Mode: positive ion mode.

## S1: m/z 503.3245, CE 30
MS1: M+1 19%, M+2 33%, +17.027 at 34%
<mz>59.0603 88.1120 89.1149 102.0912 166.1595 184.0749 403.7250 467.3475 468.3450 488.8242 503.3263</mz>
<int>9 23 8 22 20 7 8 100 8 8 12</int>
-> Neutral losses: HCl to 467.3475. Fragments with one fitting formula: 102.0912 C5H12NO+, 88.1120 C5H14N+, 59.0603 C2H7N2+. Formula candidates: C26H48ClN2O5+ 0.09. Retention time: 1.6 min.

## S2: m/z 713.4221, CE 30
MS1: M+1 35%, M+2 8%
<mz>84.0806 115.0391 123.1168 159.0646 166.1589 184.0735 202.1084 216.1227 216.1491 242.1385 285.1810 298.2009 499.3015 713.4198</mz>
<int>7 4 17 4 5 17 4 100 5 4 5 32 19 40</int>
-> Fragments with one fitting formula: 123.1168 C9H15+, 84.0806 C5H10N+. Retention time: 1.5 min.

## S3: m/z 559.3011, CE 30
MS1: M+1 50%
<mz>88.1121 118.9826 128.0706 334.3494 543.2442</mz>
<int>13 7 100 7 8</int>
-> Fragments with one fitting formula: 128.0706 C6H10NO2+, 88.1121 C5H14N+. Formula candidates: C30H43N2O8+ 0.28. Retention time: 1.6 min.

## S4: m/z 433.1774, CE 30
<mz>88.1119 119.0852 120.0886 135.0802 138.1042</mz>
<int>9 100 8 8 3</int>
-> Fragments with one fitting formula: 135.0802 C9H11O+, 119.0852 C9H11+, 88.1119 C5H14N+. The spectrum may be mixed. Retention time: 1.6 min.

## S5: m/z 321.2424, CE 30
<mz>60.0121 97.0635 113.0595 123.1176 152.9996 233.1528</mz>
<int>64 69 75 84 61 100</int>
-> Composition C20H33O3+; not identified further. This scan alone may not settle the call. The spectrum may be mixed. Retention time: 1.6 min.

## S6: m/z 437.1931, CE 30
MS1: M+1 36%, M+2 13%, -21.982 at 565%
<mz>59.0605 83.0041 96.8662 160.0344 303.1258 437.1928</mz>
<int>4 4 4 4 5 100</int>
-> Best ion formula, uncertain: C24H30NaO6+. This scan alone may not settle the call. Retention time: 1.6 min.

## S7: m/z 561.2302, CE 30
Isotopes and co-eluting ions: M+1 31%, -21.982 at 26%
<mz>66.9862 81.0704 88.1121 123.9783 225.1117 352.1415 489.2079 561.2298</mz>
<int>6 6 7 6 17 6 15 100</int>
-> Ion C27H38NaO11+, likely [M+Na]+ of C27H38O11; structure open. Class: Carboxylic acids and derivatives. Another ion of the same compound would help confirm this. Retention time: 1.6 min.
Annotated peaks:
  81.0704 C6H9+
  225.1117 C12H17O4+
  489.2079 C24H34NaO9+ loss of C3H4O2
  561.2298 C27H38NaO11+ precursor

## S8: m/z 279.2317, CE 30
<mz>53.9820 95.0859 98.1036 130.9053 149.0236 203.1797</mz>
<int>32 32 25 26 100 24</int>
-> Best ion formula, uncertain: C18H31O2+. This scan alone may not settle the call. Some main peaks are unassigned, so the spectrum may be mixed. The spectrum may be mixed. Retention time: 1.6 min.

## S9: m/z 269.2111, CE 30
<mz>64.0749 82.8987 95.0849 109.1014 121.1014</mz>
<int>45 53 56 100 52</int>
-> Best ion formula, uncertain: C16H29O3+. The spectrum may be mixed. Retention time: 1.6 min.
Possible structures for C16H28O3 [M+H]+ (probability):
  0.16 CC1CCC(C(O)(C(=O)O)C2CCCCC2)CC1C
  0.06 CC1CCC(C(O)(C(=O)O)C2CCCCC2)C(C)C1
  0.05 CC1C(O)CCC2(O)CC3(O)CC(C)(C)CC3C12C
  0.73 not listed
Annotated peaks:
  95.0849 C7H11+
  109.1014 C8H13+
  121.1014 C9H13+

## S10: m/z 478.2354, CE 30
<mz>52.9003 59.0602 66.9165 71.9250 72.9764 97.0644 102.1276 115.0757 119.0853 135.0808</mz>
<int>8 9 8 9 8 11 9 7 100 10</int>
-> Fragments with one fitting formula: 119.0853 C9H11+, 102.1276 C6H16N+, 97.0644 C6H9O+, 59.0602 C2H7N2+. Formula candidates: C26H37ClNO5+ 0.18. The spectrum may be mixed. Retention time: 1.6 min.

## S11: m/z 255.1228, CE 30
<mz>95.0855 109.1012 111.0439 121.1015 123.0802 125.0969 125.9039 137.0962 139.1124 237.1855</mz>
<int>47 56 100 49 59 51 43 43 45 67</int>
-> Best ion formula, uncertain: C13H19O5+. This scan alone may not settle the call. The spectrum may be mixed. Retention time: 1.6 min.
Annotated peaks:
  95.0855 C7H11+
  109.1012 C8H13+
  111.0439 C6H7O2+
  121.1015 C9H13+
  123.0802 C8H11O+
  137.0962 C9H13O+
  139.1124 C9H15O+

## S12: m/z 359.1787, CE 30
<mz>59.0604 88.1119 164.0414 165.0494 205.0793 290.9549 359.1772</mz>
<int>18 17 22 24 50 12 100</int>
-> Fragments with one fitting formula: 88.1119 C5H14N+, 59.0604 C2H7N2+. The spectrum may be mixed. Retention time: 1.6 min.

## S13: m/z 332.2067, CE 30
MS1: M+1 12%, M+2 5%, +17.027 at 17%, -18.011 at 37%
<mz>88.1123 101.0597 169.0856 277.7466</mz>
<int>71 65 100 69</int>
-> Best ion formula, uncertain: C16H30NO6+. This scan alone may not settle the call. Retention time: 1.6 min.
Annotated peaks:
  88.1123 C5H14N+
  101.0597 C5H9O2+
  169.0856 C9H13O3+

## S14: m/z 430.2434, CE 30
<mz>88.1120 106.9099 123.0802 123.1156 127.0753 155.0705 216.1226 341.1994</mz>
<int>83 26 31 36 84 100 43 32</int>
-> Best ion formula, uncertain: C21H36NO8+. The spectrum may be mixed. Retention time: 1.6 min.
Annotated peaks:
  123.0802 C8H11O+
  123.1156 C9H15+
  127.0753 C7H11O2+
  155.0705 C8H11O3+
  216.1226 C10H18NO4+

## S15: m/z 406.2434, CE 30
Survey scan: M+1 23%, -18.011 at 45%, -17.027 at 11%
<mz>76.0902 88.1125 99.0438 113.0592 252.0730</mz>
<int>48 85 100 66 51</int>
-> Best ion formula, uncertain: C19H36NO8+. This scan alone may not settle the call. Retention time: 1.5 min.
Annotated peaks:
  88.1125 C5H14N+
  99.0438 C5H7O2+
  113.0592 C6H9O2+

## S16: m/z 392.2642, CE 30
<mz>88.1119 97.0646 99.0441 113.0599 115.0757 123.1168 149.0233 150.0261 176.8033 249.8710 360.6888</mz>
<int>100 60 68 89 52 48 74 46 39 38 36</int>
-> Best ion formula, uncertain: C19H38NO7+. The spectrum may be mixed. Retention time: 1.6 min.
Annotated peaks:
  88.1119 C5H14N+
  97.0646 C6H9O+
  99.0441 C5H7O2+
  113.0599 C6H9O2+
  115.0757 C6H11O2+
  123.1168 C9H15+
  149.0233 C8H5O3+

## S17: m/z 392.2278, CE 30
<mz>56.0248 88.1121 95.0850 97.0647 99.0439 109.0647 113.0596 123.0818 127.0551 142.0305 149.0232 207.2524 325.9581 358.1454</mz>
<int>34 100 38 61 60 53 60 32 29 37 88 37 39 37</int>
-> Best ion formula, uncertain: C18H34NO8+. This scan alone may not settle the call. The spectrum may be mixed. Retention time: 1.5 min.
Annotated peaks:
  88.1121 C5H14N+
  95.0850 C7H11+
  97.0647 C6H9O+
  99.0439 C5H7O2+
  109.0647 C7H9O+
  113.0596 C6H9O2+
  149.0232 C8H5O3+

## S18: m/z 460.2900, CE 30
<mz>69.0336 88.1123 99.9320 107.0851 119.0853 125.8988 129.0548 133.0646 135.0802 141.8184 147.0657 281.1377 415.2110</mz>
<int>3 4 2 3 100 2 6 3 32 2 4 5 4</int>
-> Best ion formula, uncertain: C23H42NO8+. This spectrum alone may not be enough to confirm it. The spectrum may be mixed. Retention time: 1.6 min.
Annotated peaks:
  119.0853 C9H11+
  129.0548 C6H9O3+
  135.0802 C9H11O+

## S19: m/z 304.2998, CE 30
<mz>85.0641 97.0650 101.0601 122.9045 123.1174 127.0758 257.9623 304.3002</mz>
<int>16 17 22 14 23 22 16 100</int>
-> Composition C21H38N+; not identified further. This scan alone may not settle the call. The spectrum may be mixed. Retention time: 1.5 min.

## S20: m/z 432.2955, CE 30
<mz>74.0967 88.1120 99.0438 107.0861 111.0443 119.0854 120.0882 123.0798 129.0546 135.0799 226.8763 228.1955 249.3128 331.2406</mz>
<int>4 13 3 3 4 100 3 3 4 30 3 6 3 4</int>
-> Formula candidates: C22H42NO7+ 0.91. If C22H42NO7+: assigned ions: 228.1955 C13H26NO2+, 135.0799 C9H11O+, 129.0546 C6H9O3+, 119.0854 C9H11+, 88.1120 C5H14N+. The spectrum may be mixed. Retention time: 1.6 min.

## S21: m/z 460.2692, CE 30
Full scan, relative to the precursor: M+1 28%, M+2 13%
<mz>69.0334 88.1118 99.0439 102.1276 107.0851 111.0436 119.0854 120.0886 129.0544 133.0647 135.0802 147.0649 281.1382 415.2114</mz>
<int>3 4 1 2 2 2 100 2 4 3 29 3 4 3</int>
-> Best ion formula, uncertain: C26H38NO6+. This scan alone may not settle the call. Retention time: 1.6 min.
Annotated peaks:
  119.0854 C9H11+
  129.0544 C6H9O3+
  135.0802 C9H11O+

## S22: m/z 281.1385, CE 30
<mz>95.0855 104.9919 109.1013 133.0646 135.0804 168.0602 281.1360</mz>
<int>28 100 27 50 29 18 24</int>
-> Best ion formula, uncertain: C15H21O5+. The spectrum may be mixed. Retention time: 1.6 min.
Annotated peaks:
  95.0855 C7H11+
  109.1013 C8H13+
  133.0646 C9H9O+
  135.0804 C9H11O+
  281.1360 C15H21O5+ precursor

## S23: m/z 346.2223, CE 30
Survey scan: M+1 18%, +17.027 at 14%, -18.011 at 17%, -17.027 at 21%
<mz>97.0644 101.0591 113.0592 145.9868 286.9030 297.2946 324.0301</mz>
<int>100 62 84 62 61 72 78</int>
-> Best ion formula, uncertain: C17H32NO6+. Some main peaks are unassigned, so the spectrum may be mixed. Retention time: 1.5 min.

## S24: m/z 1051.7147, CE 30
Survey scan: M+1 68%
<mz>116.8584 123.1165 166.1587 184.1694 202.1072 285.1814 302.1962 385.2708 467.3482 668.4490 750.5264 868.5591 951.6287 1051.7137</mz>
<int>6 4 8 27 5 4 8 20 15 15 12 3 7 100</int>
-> Fragments with one fitting formula: 166.1587 C11H20N+, 123.1165 C9H15+. Retention time: 1.5 min.

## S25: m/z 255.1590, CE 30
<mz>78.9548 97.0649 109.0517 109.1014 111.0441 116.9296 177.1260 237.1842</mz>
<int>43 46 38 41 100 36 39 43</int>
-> Best ion formula, uncertain: C14H23O4+. This scan alone may not settle the call. The spectrum may be mixed. Retention time: 1.6 min.

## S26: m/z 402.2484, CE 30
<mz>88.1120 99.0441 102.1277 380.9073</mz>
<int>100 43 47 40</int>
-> Best ion formula, uncertain: C20H36NO7+. Another ion of the same compound would help confirm this. The spectrum may be mixed. Retention time: 1.6 min.
Annotated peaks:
  88.1120 C5H14N+
  99.0441 C5H7O2+
  102.1277 C6H16N+

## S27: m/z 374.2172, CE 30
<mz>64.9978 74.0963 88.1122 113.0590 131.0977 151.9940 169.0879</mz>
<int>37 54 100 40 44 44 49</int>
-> Best ion formula, uncertain: C18H32NO7+. This scan alone may not settle the call. The spectrum may be mixed. Retention time: 1.6 min.
Annotated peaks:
  74.0963 C4H12N+
  88.1122 C5H14N+
  113.0590 C6H9O2+
  169.0879 C12H11N+•

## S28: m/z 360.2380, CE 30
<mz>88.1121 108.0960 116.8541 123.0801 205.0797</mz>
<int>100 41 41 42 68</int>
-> Best ion formula, uncertain: C18H34NO6+. The spectrum may be mixed. Retention time: 1.5 min.

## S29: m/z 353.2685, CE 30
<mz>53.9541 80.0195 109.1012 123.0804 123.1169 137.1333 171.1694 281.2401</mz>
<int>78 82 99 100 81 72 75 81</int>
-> Best ion formula, uncertain: C21H37O4+. This scan alone may not settle the call. The spectrum may be mixed. Retention time: 1.6 min.

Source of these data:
Source: Caenorhabditis elegans
Mass spectrometer: Thermo Orbitrap ID-X Tribrid
Sample metadata: time: day 1 adult; method: positive mode lipidomics, C18; genotype: osm-8(dr170) mutant; medium: NGM plates with OP50, 51 mM NaCl; material: whole worms (day 1 adults); sample source: C.Elegans tissue
Title: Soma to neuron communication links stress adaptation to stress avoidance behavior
